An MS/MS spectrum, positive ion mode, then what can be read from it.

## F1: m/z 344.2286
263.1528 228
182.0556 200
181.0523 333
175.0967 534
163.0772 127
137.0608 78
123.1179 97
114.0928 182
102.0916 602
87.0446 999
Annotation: Ion formula probably C14H34NO8+. A better scan would help confirm this. RT 1.1 min.
Annotated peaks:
- 87.0446 C4H7O2+
- 123.1179 C9H15+
- 175.0967 C8H15O4+

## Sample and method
Listed for the study as a whole: Homo sapiens, environmental samples
Acquired on: Orbitrap (Q-Exactive)
Study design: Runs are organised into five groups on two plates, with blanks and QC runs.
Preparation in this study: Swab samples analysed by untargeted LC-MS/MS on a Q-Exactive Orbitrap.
Run details: material: swab
Repository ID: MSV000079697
